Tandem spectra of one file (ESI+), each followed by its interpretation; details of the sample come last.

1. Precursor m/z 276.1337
276.135,4.9(precursor) 260.111,11.8 259.108,68.0(C14H15N2O3+) 231.113,10.5(C13H15N2O2+) 188.071,8.8(C11H10NO2+) 170.060,22.4(C11H8NO+) 160.096,10.5 159.092,100.0(C10H11N2+) 146.060,4.4(C9H8NO+) 145.084,5.5 144.081,51.0(C10H10N+) 136.076,9.6(C8H10NO+) 132.081,27.1(C9H10N+) 130.065,19.4(C9H8N+) 120.081,10.7 116.071,5.4(C5H10NO2+) 88.039,8.6(C3H6NO2+) 86.097,11.2(C5H12N+) 84.081,7.7(C5H10N+) 84.045,5.2(C4H6NO+) 72.081,7.1(C4H10N+) 70.066,5.1(C4H8N+)
What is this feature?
[M+H]+ of C14H17N3O3; a weak lead is tryptophylalanine, CC(NC(=O)C(N)Cc1c[nH]c2ccccc12)C(=O)O or something close to it. Likely class: Carboxylic acids and derivatives. Confidence 0.65. Elutes at 78 s.
Candidates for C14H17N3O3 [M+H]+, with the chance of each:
tryptophylalanine, CC(NC(=O)C(N)Cc1c[nH]c2ccccc12)C(=O)O 65%
Alanyl-tryptophan, CC(N)C(=O)NC(Cc1c[nH]c2ccccc12)C(=O)O 4%
not listed 31%

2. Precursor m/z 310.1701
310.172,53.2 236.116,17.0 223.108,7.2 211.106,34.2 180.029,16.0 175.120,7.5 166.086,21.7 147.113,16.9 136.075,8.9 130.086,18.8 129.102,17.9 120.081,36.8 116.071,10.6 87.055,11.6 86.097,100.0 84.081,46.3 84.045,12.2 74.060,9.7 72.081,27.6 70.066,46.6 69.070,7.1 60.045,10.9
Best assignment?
Fragments with one fitting formula: 116.071 C5H10NO2+, 87.055 C3H7N2O+, 86.097 C5H12N+, 84.081 C5H10N+, 84.045 C4H6NO+, 74.060 C3H8NO+, 72.081 C4H10N+, 70.066 C4H8N+, 69.070 C5H9+, 60.045 C2H6NO+. Commonly read as 84.081 (lysine or pipecolate immonium), 70.066 (proline immonium), though other structures fit. Formula: undetermined. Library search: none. Elutes at 78 s.

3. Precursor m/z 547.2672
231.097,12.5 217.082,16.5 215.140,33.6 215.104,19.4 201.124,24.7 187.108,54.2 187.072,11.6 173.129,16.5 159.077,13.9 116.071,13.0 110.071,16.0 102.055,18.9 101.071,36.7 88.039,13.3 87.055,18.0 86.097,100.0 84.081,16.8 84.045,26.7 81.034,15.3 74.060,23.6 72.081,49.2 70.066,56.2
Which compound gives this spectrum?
Fragments with one fitting formula: 116.071 C5H10NO2+, 102.055 C4H8NO2+, 101.071 C4H9N2O+, 88.039 C3H6NO2+, 87.055 C3H7N2O+, 86.097 C5H12N+, 84.081 C5H10N+, 84.045 C4H6NO+, 81.034 C5H5O+, 74.060 C3H8NO+, 72.081 C4H10N+, 70.066 C4H8N+. Commonly read as 86.097 (leucine or isoleucine immonium), 84.081 (lysine or pipecolate immonium), 84.045 (glutamate or glutamine fragment), though other structures fit. Formula: undetermined. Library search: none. Elutes at 80 s.

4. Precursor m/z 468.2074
239.115,22.5(C10H15N4O3+) 235.109,17.6(C12H15N2O3+) 229.098,34.9(C13H13N2O2+) 216.099,18.4(C8H14N3O4+) 201.124,26.9(C9H17N2O3+) 182.082,17.5(C9H12NO3+) 166.087,27.9(C9H12NO2+) 156.078,22.3(C6H10N3O2+) 136.076,54.5(C8H10NO+) 130.087,20.6(C6H12NO2+) 129.103,32.1 120.081,92.8 116.071,24.5(C5H10NO2+) 110.072,60.2(C5H8N3+) 102.055,36.1(C4H8NO2+) 86.097,63.7(C5H12N+) 84.081,74.7(C5H10N+) 84.045,33.6(C4H6NO+) 74.060,35.9(C3H8NO+) 72.081,100.0(C4H10N+) 70.066,86.1(C4H8N+) 60.045,21.8(C2H6NO+)
Annotation?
Best ion formula, uncertain: C20H30N5O8+. Confidence 0.52. Elutes at 80 s.

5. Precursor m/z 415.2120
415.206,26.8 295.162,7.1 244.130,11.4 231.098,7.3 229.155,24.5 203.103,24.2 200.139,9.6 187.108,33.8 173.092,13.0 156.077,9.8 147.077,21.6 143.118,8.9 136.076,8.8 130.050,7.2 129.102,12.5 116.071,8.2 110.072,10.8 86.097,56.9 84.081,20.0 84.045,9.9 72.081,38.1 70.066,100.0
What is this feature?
Fragments with one fitting formula: 147.077 C5H11N2O3+, 143.118 C7H15N2O+, 130.050 C5H8NO3+, 116.071 C5H10NO2+, 86.097 C5H12N+, 84.081 C5H10N+, 84.045 C4H6NO+, 72.081 C4H10N+, 70.066 C4H8N+. Commonly read as 86.097 (leucine or isoleucine immonium), 84.081 (lysine or pipecolate immonium), 70.066 (proline immonium), though other structures fit. Formula: undetermined. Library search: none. Elutes at 81 s.

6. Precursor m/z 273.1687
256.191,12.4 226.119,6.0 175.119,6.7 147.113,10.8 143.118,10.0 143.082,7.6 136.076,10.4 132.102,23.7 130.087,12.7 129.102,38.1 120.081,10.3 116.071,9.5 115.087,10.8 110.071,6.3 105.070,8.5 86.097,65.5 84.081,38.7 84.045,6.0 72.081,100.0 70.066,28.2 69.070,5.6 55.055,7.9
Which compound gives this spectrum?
Fragments with one fitting formula: 143.118 C7H15N2O+, 115.087 C5H11N2O+, 110.071 C5H8N3+, 105.070 C8H9+, 86.097 C5H12N+, 84.081 C5H10N+, 84.045 C4H6NO+, 72.081 C4H10N+, 70.066 C4H8N+, 69.070 C5H9+, 55.055 C4H7+. Commonly read as 86.097 (leucine or isoleucine immonium), 84.081 (lysine or pipecolate immonium), 70.066 (proline immonium), though other structures fit. Formula: undetermined. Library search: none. Elutes at 81 s.

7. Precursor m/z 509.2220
329.147,6.1 295.092,6.5(C13H15N2O6+) 280.138,12.1 279.134,74.8(C14H19N2O4+) 230.078,17.4 203.103,9.8(C8H15N2O4+) 182.082,6.6(C9H12NO3+) 136.076,12.4(C8H10NO+) 129.139,10.5(C7H17N2+) 129.103,6.5 120.081,19.8 110.072,15.8(C5H8N3+) 102.056,6.2(C4H8NO2+) 101.071,7.5(C4H9N2O+) 88.039,6.4(C3H6NO2+) 87.055,6.1(C3H7N2O+) 86.097,24.3(C5H12N+) 84.081,14.4(C5H10N+) 84.045,12.2(C4H6NO+) 74.060,9.6(C3H8NO+) 72.081,30.8(C4H10N+) 70.066,100.0(C4H8N+)
What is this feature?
Likely formula C21H34N4O9 ([M+Na]+, ion C21H34N4NaO9+). This ion alone may not settle the call. Confidence 0.82. Elutes at 83 s.

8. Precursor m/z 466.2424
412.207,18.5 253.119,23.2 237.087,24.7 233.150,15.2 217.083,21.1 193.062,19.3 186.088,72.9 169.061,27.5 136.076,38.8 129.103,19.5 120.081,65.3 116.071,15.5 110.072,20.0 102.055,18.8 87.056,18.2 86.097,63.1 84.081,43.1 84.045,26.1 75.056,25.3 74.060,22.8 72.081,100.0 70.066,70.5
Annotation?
Fragments with one fitting formula: 169.061 C7H9N2O3+, 136.076 C8H10NO+, 116.071 C5H10NO2+, 102.055 C4H8NO2+, 87.056 C3H7N2O+, 86.097 C5H12N+, 84.081 C5H10N+, 84.045 C4H6NO+, 75.056 C2H7N2O+, 74.060 C3H8NO+, 72.081 C4H10N+, 70.066 C4H8N+. Commonly read as 136.076 (tyrosine immonium), 86.097 (leucine or isoleucine immonium), 84.081 (lysine or pipecolate immonium), though other structures fit. Formula: undetermined. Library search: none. Elutes at 84 s.

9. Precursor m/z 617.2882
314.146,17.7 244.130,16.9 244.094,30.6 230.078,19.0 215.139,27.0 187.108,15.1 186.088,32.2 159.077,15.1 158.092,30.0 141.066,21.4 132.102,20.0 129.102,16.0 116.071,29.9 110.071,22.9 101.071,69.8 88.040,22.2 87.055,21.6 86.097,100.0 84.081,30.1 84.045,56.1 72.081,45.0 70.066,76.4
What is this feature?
Fragments with one fitting formula: 159.077 C6H11N2O3+, 158.092 C6H12N3O2+, 141.066 C6H9N2O2+, 116.071 C5H10NO2+, 101.071 C4H9N2O+, 88.040 C3H6NO2+, 87.055 C3H7N2O+, 86.097 C5H12N+, 84.081 C5H10N+, 84.045 C4H6NO+, 72.081 C4H10N+, 70.066 C4H8N+. Commonly read as 86.097 (leucine or isoleucine immonium), 84.081 (lysine or pipecolate immonium), 84.045 (glutamate or glutamine fragment), though other structures fit. Tentative formulas, best first: C23H45N4O15+ (100% of fragment height). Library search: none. Elutes at 85 s.

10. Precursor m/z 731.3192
517.190,5.1 274.104,8.9 256.092,5.2(C10H14N3O5+) 216.142,8.5 216.099,28.2 215.139,100.0(C10H19N2O3+) 209.093,10.0(C10H13N2O3+) 199.072,9.5(C8H11N2O4+) 195.077,4.9(C9H11N2O3+) 188.103,20.8(C7H14N3O3+) 171.076,5.5(C7H11N2O3+) 159.077,5.1(C6H11N2O3+) 143.082,10.4(C6H11N2O2+) 118.086,12.5(C5H12NO2+) 102.055,12.7(C4H8NO2+) 87.056,8.9(C3H7N2O+) 86.097,14.5(C5H12N+) 84.081,8.9(C5H10N+) 84.045,8.8(C4H6NO+) 74.060,13.6(C3H8NO+) 72.081,15.1(C4H10N+) 70.066,90.0(C4H8N+)
What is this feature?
Likely formula C29H46N8O14 ([M+H]+, ion C29H47N8O14+). Confidence 0.77. Elutes at 85 s.

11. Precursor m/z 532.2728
254.150,16.6(C12H20N3O3+) 245.077,16.9(C9H13N2O6+) 216.098,30.5(C8H14N3O4+) 201.124,24.9(C9H17N2O3+) 199.072,15.4 187.072,15.4 171.113,18.8(C8H15N2O2+) 159.077,20.3 155.082,35.3(C7H11N2O2+) 147.077,18.5(C5H11N2O3+) 129.102,24.5 129.066,20.2(C5H9N2O2+) 110.071,17.3(C5H8N3+) 102.055,28.7(C4H8NO2+) 101.071,33.5(C4H9N2O+) 87.055,30.3(C3H7N2O+) 86.097,91.8(C5H12N+) 84.081,38.1(C5H10N+) 84.045,29.2(C4H6NO+) 74.060,20.6(C3H8NO+) 72.081,100.0(C4H10N+) 70.066,93.7(C4H8N+)
Best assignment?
Best ion formula, uncertain: C24H39N5NaO7+. This ion alone may not settle the call. Confidence 0.69. Elutes at 85 s.

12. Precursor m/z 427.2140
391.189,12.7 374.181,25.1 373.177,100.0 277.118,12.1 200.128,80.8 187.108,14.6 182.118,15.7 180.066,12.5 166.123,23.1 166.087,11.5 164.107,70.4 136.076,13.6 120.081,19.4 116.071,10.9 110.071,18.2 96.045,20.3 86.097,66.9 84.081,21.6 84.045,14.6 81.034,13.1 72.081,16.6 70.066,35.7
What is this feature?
Fragments with one fitting formula: 166.123 C10H16NO+, 164.107 C10H14NO+, 136.076 C8H10NO+, 116.071 C5H10NO2+, 96.045 C5H6NO+, 86.097 C5H12N+, 84.081 C5H10N+, 84.045 C4H6NO+, 81.034 C5H5O+, 72.081 C4H10N+, 70.066 C4H8N+. Commonly read as 86.097 (leucine or isoleucine immonium), 84.081 (lysine or pipecolate immonium), 70.066 (proline immonium), though other structures fit. Formula: undetermined. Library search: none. Elutes at 88 s.

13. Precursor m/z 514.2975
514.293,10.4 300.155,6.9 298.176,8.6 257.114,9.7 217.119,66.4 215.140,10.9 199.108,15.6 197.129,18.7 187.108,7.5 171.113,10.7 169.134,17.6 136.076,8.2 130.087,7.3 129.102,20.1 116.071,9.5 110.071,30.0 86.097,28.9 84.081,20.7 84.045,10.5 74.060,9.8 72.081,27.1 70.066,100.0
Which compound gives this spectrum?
Fragments with one fitting formula: 169.134 C9H17N2O+, 136.076 C8H10NO+, 130.087 C6H12NO2+, 116.071 C5H10NO2+, 86.097 C5H12N+, 84.081 C5H10N+, 84.045 C4H6NO+, 74.060 C3H8NO+, 72.081 C4H10N+, 70.066 C4H8N+. Commonly read as 86.097 (leucine or isoleucine immonium), 84.081 (lysine or pipecolate immonium), 70.066 (proline immonium), though other structures fit. Formula: undetermined. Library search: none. Elutes at 89 s.

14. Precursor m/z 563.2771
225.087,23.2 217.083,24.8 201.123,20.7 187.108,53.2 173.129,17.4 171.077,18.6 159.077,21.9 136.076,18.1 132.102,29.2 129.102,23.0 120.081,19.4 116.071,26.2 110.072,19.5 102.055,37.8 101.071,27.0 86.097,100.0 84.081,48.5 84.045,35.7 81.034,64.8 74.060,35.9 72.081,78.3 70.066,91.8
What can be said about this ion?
Fragments with one fitting formula: 171.077 C7H11N2O3+, 159.077 C6H11N2O3+, 136.076 C8H10NO+, 116.071 C5H10NO2+, 102.055 C4H8NO2+, 101.071 C4H9N2O+, 86.097 C5H12N+, 84.081 C5H10N+, 84.045 C4H6NO+, 81.034 C5H5O+, 74.060 C3H8NO+, 72.081 C4H10N+, 70.066 C4H8N+. Commonly read as 136.076 (tyrosine immonium), 86.097 (leucine or isoleucine immonium), 84.081 (lysine or pipecolate immonium), though other structures fit. Formula: undetermined. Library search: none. Elutes at 90 s.

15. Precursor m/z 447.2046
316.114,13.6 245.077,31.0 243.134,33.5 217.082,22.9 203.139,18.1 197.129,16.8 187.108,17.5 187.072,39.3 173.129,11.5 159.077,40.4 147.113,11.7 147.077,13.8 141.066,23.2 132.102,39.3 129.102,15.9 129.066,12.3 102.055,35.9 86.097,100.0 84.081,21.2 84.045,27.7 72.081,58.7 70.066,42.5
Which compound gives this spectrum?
Fragments with one fitting formula: 147.113 C6H15N2O2+, 147.077 C5H11N2O3+, 141.066 C6H9N2O2+, 132.102 C6H14NO2+, 129.066 C5H9N2O2+, 102.055 C4H8NO2+, 86.097 C5H12N+, 84.081 C5H10N+, 84.045 C4H6NO+, 72.081 C4H10N+, 70.066 C4H8N+. Commonly read as 86.097 (leucine or isoleucine immonium), 84.081 (lysine or pipecolate immonium), 84.045 (glutamate or glutamine fragment), though other structures fit. Formula: undetermined. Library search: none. Elutes at 91 s.

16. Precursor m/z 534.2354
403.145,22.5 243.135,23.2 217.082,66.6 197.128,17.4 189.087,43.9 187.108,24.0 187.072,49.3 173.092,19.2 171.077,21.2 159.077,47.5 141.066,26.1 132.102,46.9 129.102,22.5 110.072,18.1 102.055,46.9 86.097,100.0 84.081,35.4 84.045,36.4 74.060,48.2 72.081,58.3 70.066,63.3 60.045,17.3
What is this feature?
Fragments with one fitting formula: 141.066 C6H9N2O2+, 102.055 C4H8NO2+, 86.097 C5H12N+, 84.081 C5H10N+, 84.045 C4H6NO+, 74.060 C3H8NO+, 72.081 C4H10N+, 70.066 C4H8N+, 60.045 C2H6NO+. Commonly read as 86.097 (leucine or isoleucine immonium), 84.081 (lysine or pipecolate immonium), 84.045 (glutamate or glutamine fragment), though other structures fit. Formula: undetermined. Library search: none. Elutes at 91 s.

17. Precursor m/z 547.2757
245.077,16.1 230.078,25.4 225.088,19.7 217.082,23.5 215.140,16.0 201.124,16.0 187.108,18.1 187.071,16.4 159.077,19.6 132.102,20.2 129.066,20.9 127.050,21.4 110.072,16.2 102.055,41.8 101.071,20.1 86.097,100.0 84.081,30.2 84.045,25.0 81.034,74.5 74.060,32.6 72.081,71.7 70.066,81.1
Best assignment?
Fragments with one fitting formula: 129.066 C5H9N2O2+, 127.050 C5H7N2O2+, 102.055 C4H8NO2+, 101.071 C4H9N2O+, 86.097 C5H12N+, 84.081 C5H10N+, 84.045 C4H6NO+, 81.034 C5H5O+, 74.060 C3H8NO+, 72.081 C4H10N+, 70.066 C4H8N+. Commonly read as 86.097 (leucine or isoleucine immonium), 84.081 (lysine or pipecolate immonium), 84.045 (glutamate or glutamine fragment), though other structures fit. Formula: undetermined. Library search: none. Elutes at 92 s.

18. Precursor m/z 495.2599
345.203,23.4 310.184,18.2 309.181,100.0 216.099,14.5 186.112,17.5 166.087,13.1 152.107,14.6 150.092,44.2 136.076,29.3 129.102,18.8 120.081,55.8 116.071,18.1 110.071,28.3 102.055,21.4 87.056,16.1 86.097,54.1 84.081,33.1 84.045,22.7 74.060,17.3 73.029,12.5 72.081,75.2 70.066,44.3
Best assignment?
Fragments with one fitting formula: 152.107 C9H14NO+, 150.092 C9H12NO+, 136.076 C8H10NO+, 116.071 C5H10NO2+, 102.055 C4H8NO2+, 87.056 C3H7N2O+, 86.097 C5H12N+, 84.081 C5H10N+, 84.045 C4H6NO+, 74.060 C3H8NO+, 73.029 C3H5O2+, 72.081 C4H10N+, 70.066 C4H8N+. Commonly read as 136.076 (tyrosine immonium), 86.097 (leucine or isoleucine immonium), 84.081 (lysine or pipecolate immonium), though other structures fit. Tentative formulas, best first: C27H35N4O5+ (92% of fragment height). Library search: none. Elutes at 93 s.

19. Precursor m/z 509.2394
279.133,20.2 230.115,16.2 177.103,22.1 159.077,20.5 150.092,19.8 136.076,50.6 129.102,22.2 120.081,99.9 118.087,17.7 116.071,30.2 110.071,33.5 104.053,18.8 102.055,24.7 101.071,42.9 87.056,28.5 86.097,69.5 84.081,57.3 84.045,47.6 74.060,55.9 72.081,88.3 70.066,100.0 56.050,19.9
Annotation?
Fragments with one fitting formula: 150.092 C9H12NO+, 136.076 C8H10NO+, 118.087 C5H12NO2+, 116.071 C5H10NO2+, 102.055 C4H8NO2+, 101.071 C4H9N2O+, 87.056 C3H7N2O+, 86.097 C5H12N+, 84.081 C5H10N+, 84.045 C4H6NO+, 74.060 C3H8NO+, 72.081 C4H10N+, 70.066 C4H8N+, 56.050 C3H6N+. Commonly read as 136.076 (tyrosine immonium), 86.097 (leucine or isoleucine immonium), 84.081 (lysine or pipecolate immonium), though other structures fit. Formula: undetermined. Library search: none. Elutes at 93 s.

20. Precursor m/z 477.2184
346.125,17.5(C13H20N3O8+) 245.077,29.3(C9H13N2O6+) 243.134,54.9(C11H19N2O4+) 233.150,36.9(C10H21N2O4+) 217.082,77.5(C8H13N2O5+) 215.139,21.4(C10H19N2O3+) 199.071,16.2(C8H11N2O4+) 197.129,29.2(C10H17N2O2+) 189.087,39.1(C7H13N2O4+) 171.077,21.0(C7H11N2O3+) 147.077,16.0(C5H11N2O3+) 132.102,35.6(C6H14NO2+) 110.072,15.7(C5H8N3+) 104.053,21.8 102.055,30.7(C4H8NO2+) 86.097,100.0(C5H12N+) 84.081,28.5(C5H10N+) 84.045,30.8(C4H6NO+) 74.060,50.9(C3H8NO+) 72.081,64.4(C4H10N+) 70.066,58.5(C4H8N+) 60.045,15.6(C2H6NO+)
What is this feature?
Likely formula C19H32N4O10 ([M+H]+, ion C19H33N4O10+). This scan alone may not settle the call. Confidence 0.71. Elutes at 93 s.

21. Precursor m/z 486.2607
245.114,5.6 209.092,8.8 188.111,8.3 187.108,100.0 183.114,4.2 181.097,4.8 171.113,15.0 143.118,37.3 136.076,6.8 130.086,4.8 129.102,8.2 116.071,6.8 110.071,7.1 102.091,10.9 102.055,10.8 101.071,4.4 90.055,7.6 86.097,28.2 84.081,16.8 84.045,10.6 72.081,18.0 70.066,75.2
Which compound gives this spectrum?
Fragments with one fitting formula: 143.118 C7H15N2O+, 136.076 C8H10NO+, 116.071 C5H10NO2+, 102.055 C4H8NO2+, 90.055 C3H8NO2+, 86.097 C5H12N+, 84.081 C5H10N+, 84.045 C4H6NO+, 72.081 C4H10N+, 70.066 C4H8N+. Commonly read as 86.097 (leucine or isoleucine immonium), 84.081 (lysine or pipecolate immonium), 70.066 (proline immonium), though other structures fit. Tentative formulas, best first: C26H36N3O6+ (96% of fragment height). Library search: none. Elutes at 93 s.

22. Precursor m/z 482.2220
317.145,25.9(C12H21N4O6+) 267.134,20.6(C13H19N2O4+) 253.094,22.2 246.109,35.3(C9H16N3O5+) 228.098,59.5(C9H14N3O4+) 207.113,23.9(C11H15N2O2+) 189.087,25.0(C7H13N2O4+) 171.077,49.5(C7H11N2O3+) 166.087,100.0(C9H12NO2+) 161.093,23.2(C6H13N2O3+) 136.076,38.6(C8H10NO+) 120.081,84.2 116.071,30.4(C5H10NO2+) 110.071,75.1(C5H8N3+) 102.055,20.3(C4H8NO2+) 101.071,26.0(C4H9N2O+) 86.097,74.4(C5H12N+) 84.081,36.7(C5H10N+) 84.045,29.1(C4H6NO+) 74.060,68.8(C3H8NO+) 72.081,64.7(C4H10N+) 70.066,54.8(C4H8N+)
Identity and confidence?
Likely formula C19H33N5O8 ([M+Na]+, ion C19H33N5NaO8+). This ion alone may not settle the call. Confidence 0.73. Elutes at 94 s.

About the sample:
Source: Mus musculus
Instrument: Q Exactive
Study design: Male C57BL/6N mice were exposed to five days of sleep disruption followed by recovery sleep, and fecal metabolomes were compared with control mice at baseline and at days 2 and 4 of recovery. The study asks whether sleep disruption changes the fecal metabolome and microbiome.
Material: feces
Strain: C57BL/6N
Method: C18 UHPLC, Q Exactive, positive mode
Data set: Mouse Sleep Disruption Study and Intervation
